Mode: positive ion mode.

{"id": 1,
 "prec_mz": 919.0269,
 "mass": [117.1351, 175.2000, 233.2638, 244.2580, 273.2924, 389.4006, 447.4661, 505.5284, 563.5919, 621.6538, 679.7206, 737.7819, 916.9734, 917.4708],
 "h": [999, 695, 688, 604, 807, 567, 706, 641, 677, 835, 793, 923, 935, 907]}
Unassigned. Retention time: 574 s.

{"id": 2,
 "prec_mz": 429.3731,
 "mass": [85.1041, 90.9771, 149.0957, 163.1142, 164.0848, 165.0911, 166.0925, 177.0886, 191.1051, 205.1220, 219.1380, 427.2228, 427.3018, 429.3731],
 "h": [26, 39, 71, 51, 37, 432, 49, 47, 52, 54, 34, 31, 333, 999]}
The ion is C29H49O2+. This scan alone may not settle the call. Retention time: 579 s.
Peak assignments: 429.3731 C29H49O2+ (precursor); 219.1380 C14H19O2+; 205.1220 C13H17O2+; 165.0911 C10H13O2+; 149.0957 C10H13O+

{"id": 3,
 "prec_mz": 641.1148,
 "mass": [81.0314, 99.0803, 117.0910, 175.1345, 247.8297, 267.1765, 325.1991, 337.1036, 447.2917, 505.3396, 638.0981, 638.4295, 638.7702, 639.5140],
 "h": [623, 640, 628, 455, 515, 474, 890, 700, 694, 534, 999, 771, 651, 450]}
Tentative composition C30H25O16+. This scan alone may not settle the call. Some main peaks are unassigned, so the spectrum may be mixed. Retention time: 582 s.

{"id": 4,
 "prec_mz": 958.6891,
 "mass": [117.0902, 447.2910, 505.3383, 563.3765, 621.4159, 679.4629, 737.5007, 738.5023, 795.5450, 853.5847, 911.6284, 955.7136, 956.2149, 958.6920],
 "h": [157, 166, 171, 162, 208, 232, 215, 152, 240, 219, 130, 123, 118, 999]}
Unassigned. Retention time: 584 s.

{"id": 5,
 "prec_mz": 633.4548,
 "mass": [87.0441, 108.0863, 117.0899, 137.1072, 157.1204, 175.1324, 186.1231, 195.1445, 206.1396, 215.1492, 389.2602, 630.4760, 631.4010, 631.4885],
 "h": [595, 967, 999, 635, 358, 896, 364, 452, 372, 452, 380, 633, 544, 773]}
By mass alone: 137.1072 C8H13N2+, 87.0441 C4H7O2+. Retention time: 583 s.

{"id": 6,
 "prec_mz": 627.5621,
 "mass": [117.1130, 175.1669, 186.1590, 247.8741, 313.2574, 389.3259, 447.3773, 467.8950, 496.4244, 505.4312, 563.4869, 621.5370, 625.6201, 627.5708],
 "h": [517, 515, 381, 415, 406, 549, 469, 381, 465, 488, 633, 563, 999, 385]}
By mass alone: 117.1130 C4H13N4+. Retention time: 571 s.

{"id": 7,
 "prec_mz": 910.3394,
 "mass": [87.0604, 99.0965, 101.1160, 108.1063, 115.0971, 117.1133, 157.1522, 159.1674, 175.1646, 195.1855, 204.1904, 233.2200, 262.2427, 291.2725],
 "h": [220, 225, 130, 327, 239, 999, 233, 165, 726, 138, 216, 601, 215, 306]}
By mass alone: 117.1133 C4H13N4+, 115.0971 C4H11N4+. Retention time: 571 s.

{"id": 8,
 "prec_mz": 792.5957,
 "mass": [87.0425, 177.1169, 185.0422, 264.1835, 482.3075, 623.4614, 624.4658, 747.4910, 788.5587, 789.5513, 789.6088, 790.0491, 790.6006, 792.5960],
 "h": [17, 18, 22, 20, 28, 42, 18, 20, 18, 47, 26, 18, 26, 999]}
Tentative composition C44H83NNaO9+. Another ion of the same compound would help confirm this. Retention time: 580 s.

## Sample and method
Sample origin: Homo sapiens
Mass spectrometer: maXis
This injection: material: feces
Dataset: Danone fermentation study
MassIVE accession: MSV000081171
